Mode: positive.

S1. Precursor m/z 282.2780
* 95.0854;11 C7H11+
* 97.1010;16 C7H13+
* 100.0755;7 C5H10NO+
* 109.1010;9 C8H13+
* 111.0803;7 C7H11O+
* 111.1167;11 C8H15+
* 114.0911;12 C6H12NO+
* 121.1009;9 C9H13+
* 123.1166;6 C9H15+
* 125.0958;6 C8H13O+
* 128.1067;10 C7H14NO+
* 135.1165;13 C10H15+
* 142.1223;7 C8H16NO+
* 149.1322;11 C11H17+
* 163.1477;8
* 247.2414;37 C18H31+ loss of H2O + NH3
* 265.2520;33 C18H33O+ loss of NH3
* 282.2785;100 C18H36NO+ precursor
-> Tentatively the lipid FA 18:1 amide (C18H35NO, [M+H]+). It comes off at 76.3 min.

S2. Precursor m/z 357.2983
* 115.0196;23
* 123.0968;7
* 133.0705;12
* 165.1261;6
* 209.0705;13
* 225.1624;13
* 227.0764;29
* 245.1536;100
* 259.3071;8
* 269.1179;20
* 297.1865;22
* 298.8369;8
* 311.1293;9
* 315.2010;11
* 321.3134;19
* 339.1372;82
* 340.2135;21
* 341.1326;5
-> Tentative composition C21H41O4+. A better scan would help confirm this. Some main peaks are unassigned, so the spectrum may be mixed. It comes off at 76.8 min.

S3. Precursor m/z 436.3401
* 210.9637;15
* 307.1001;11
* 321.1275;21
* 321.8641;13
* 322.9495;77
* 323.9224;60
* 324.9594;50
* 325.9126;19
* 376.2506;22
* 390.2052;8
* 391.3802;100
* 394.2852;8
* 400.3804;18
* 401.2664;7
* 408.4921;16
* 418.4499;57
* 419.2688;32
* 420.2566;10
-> Tentative composition C26H46NO4+. Some main peaks are unassigned, so the spectrum may be mixed. It comes off at 76.4 min.

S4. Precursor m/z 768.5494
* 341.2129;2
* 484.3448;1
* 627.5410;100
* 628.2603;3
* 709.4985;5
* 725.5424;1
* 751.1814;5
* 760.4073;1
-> Tentative composition C43H79NO8P+. It comes off at 76.4 min.

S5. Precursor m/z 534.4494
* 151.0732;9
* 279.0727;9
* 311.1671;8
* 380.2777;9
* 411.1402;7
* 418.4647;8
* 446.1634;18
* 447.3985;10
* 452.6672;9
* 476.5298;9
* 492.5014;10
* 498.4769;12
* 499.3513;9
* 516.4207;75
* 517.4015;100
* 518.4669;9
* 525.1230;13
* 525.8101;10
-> Tentative composition C33H60NO4+. It comes off at 76.6 min.

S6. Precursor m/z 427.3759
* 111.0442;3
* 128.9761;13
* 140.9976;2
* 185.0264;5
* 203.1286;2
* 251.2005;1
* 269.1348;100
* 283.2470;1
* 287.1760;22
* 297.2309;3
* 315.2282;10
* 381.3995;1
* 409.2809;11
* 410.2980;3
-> Composition C26H51O4+; not identified further. A better scan would help confirm this. Some main peaks are unassigned, so the spectrum may be mixed. It comes off at 76.5 min.

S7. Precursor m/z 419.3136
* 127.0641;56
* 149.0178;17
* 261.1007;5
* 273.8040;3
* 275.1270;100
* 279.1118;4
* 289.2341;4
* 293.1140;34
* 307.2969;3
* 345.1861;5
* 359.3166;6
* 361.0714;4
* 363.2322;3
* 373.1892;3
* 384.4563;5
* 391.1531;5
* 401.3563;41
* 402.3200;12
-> Tentative composition C26H43O4+. A better scan would help confirm this. Some main peaks are unassigned, so the spectrum may be mixed. It comes off at 76.4 min.

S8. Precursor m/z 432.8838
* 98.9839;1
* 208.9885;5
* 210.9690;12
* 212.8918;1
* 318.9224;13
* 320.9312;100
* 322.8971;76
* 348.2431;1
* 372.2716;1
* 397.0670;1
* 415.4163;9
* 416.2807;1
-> Likely inorganic or metal-containing ion. A better scan would help confirm this. It comes off at 77.0 min.

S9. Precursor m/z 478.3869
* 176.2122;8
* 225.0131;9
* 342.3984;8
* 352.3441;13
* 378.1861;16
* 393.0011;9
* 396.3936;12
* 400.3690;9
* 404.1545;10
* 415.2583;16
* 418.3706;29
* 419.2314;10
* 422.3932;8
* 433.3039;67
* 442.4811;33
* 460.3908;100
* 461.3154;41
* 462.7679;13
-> Tentative composition C29H52NO4+. Some main peaks are unassigned, so the spectrum may be mixed. It comes off at 76.7 min.

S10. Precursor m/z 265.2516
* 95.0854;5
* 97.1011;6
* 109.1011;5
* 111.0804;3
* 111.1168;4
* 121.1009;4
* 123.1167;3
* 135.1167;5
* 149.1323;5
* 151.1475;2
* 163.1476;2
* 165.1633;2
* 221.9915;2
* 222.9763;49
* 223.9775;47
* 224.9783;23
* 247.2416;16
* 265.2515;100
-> Composition C18H33O+; not identified further. It comes off at 76.8 min.

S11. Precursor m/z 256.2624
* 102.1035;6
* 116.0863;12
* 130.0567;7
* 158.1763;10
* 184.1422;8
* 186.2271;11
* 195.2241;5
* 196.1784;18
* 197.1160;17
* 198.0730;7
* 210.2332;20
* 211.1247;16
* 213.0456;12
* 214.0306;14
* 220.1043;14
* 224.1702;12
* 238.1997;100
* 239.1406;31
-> Tentative composition C16H34NO+. Some main peaks are unassigned, so the spectrum may be mixed. It comes off at 76.7 min.

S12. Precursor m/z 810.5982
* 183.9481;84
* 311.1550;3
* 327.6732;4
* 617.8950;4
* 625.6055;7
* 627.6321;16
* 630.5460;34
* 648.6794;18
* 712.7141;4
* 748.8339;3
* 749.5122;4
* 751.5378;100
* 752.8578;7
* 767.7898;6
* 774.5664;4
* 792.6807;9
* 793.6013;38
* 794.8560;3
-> Tentative composition C46H85NO8P+. Some main peaks are unassigned, so the spectrum may be mixed. It comes off at 76.5 min.

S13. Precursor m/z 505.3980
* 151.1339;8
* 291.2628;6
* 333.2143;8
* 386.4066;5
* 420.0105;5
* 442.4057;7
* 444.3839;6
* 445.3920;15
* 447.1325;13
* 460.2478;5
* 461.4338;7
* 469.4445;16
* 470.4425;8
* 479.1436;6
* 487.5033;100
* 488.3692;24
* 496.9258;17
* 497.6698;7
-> Tentative composition C30H53N2O4+. A better scan would help confirm this. Some main peaks are unassigned, so the spectrum may be mixed. It comes off at 76.9 min.

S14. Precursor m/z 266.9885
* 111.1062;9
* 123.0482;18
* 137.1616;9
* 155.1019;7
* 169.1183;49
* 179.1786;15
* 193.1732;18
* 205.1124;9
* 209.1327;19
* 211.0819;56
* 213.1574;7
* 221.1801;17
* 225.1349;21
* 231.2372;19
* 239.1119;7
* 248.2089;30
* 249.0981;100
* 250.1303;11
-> Likely inorganic or metal-containing ion. A better scan would help confirm this. It comes off at 76.2 min.

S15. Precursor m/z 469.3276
* 132.9231;2
* 134.0731;2
* 137.0565;2 C6H10NaO2+
* 171.0042;2
* 197.2287;2
* 229.8290;2
* 329.1709;20 C18H26NaO4+
* 360.3323;2
* 382.9126;2
* 395.2490;2
* 469.3276;100 C28H46NaO4+ precursor
-> Tentative composition C28H46NaO4+. It comes off at 76.2 min.
Ranked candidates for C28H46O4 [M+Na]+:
bis(2-propylheptyl) benzene-1,2-dicarboxylate, CCCCCC(CCC)COC(=O)c1ccccc1C(=O)OCC(CCC)CCCCC 17%
bis(3,7-dimethyloctyl) benzene-1,2-dicarboxylate, CC(C)CCCC(C)CCOC(=O)c1ccccc1C(=O)OCCC(C)CCCC(C)C 4%
bis(3,7-dimethyloctan-3-yl) benzene-1,2-dicarboxylate, CCC(C)(CCCC(C)C)OC(=O)c1ccccc1C(=O)OC(C)(CC)CCCC(C)C 3%
none of these 76%

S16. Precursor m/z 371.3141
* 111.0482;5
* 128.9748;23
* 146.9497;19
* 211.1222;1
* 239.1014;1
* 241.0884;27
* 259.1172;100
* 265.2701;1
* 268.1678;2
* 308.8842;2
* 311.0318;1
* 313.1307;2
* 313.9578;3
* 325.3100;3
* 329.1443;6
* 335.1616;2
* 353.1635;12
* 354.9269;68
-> Composition C22H43O4+; not identified further. A better scan would help confirm this. Some main peaks are unassigned, so the spectrum may be mixed. It comes off at 76.2 min.

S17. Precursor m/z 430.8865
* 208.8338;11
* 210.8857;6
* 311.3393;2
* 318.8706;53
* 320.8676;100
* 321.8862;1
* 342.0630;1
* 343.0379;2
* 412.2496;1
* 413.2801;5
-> Likely inorganic or metal-containing ion. A better scan would help confirm this. It comes off at 76.3 min.

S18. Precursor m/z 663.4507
* 439.2025;14 C26H32O4P+
* 495.2646;100 C30H40O4P+
* 551.3276;66 C34H48O4P+
* 607.3899;17 C38H56O4P+ loss of C4H8
* 663.4518;1 C42H64O4P+ precursor
-> [M+H]+ of C42H63O4P, probably Tris(2,4-di-tert-butylphenyl)phosphate, CC(C)(C)c1ccc(OP(=O)(Oc2ccc(C(C)(C)C)cc2C(C)(C)C)Oc2ccc(C(C)(C)C)cc2C(C)(C)C)c(C(C)(C)C)c1. Class: Organic phosphoric acids and derivatives. It comes off at 76.3 min.
Ranked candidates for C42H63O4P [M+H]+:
Tris(2,4-di-tert-butylphenyl)phosphate, CC(C)(C)c1ccc(OP(=O)(Oc2ccc(C(C)(C)C)cc2C(C)(C)C)Oc2ccc(C(C)(C)C)cc2C(C)(C)C)c(C(C)(C)C)c1 80%
tris(3,5-ditert-butylphenyl) phosphate, CC(C)(C)c1cc(OP(=O)(Oc2cc(C(C)(C)C)cc(C(C)(C)C)c2)Oc2cc(C(C)(C)C)cc(C(C)(C)C)c2)cc(C(C)(C)C)c1 4%
none of these 16%

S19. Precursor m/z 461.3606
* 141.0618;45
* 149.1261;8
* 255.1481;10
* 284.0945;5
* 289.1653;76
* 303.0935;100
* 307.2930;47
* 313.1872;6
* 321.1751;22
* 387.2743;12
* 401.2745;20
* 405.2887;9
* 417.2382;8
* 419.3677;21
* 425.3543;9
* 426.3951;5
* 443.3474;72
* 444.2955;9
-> Tentative composition C29H49O4+. A better scan would help confirm this. Some main peaks are unassigned, so the spectrum may be mixed. It comes off at 76.0 min.

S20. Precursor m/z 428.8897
* 98.9840;100
* 149.0445;3
* 172.9774;1
* 208.9524;61 C3H8Cl2O4P+
* 318.9211;10
* 341.0166;8
* 359.0274;12
-> [M+H]+ of C9H15Cl6O4P; probably Tris(1,3-dichloro-2-propyl) phosphate, O=P(OC(CCl)CCl)(OC(CCl)CCl)OC(CCl)CCl or a near isomer. Class: Organic phosphoric acids and derivatives. It comes off at 77.0 min.
Ranked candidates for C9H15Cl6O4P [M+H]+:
Tris(1,3-dichloro-2-propyl) phosphate, O=P(OC(CCl)CCl)(OC(CCl)CCl)OC(CCl)CCl 49%
none of these 51%

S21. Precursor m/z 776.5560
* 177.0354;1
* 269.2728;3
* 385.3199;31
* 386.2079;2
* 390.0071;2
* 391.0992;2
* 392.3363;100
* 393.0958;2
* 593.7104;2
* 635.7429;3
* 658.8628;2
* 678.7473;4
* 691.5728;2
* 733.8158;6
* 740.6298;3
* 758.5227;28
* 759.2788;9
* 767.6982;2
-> Tentative composition C45H79NO7P+. A better scan would help confirm this. It comes off at 77.1 min.

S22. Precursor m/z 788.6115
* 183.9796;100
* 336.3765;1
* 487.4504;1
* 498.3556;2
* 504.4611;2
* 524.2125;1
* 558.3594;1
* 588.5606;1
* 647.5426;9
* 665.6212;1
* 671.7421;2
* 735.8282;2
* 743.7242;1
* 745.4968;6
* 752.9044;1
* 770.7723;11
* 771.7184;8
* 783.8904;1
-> Tentative composition C44H87NO8P+. Class: Glycerophospholipids. A better scan would help confirm this. It comes off at 76.8 min.

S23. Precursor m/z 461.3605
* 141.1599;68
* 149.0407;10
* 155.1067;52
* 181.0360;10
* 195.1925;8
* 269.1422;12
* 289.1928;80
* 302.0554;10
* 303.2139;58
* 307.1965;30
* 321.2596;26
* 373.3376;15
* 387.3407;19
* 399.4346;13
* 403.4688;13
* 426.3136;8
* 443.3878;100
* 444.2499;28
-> Tentative composition C29H49O4+. Some main peaks are unassigned, so the spectrum may be mixed. It comes off at 77.2 min.

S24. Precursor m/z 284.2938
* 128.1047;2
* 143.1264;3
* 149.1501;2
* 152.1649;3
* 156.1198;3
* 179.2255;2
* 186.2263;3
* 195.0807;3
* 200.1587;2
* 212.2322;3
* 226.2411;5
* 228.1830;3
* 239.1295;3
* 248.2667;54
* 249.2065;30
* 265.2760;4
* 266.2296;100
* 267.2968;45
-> Tentative composition C18H38NO+. Some main peaks are unassigned, so the spectrum may be mixed. It comes off at 76.3 min.

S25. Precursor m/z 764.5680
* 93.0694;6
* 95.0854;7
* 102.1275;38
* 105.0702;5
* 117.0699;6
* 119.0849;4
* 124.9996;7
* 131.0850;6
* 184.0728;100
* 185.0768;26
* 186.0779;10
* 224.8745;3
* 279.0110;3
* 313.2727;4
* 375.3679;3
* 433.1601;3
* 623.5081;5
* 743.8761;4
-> Fragments with one fitting formula: 131.0850 C10H11+, 117.0699 C9H9+, 102.1275 C6H16N+, 95.0854 C7H11+, 93.0694 C7H9+. Formula: undetermined. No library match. It comes off at 76.6 min.

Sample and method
Sample origin: Mus musculus
MS platform: LTQ Orbitrap Velos
Material: brain cortex
Treatment: wild-type West Nile virus
Strain: C57BL/6J
Time: 1 days
Method: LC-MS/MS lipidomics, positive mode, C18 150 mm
Extract: MPLEx chloroform/methanol, lipid phase
Project: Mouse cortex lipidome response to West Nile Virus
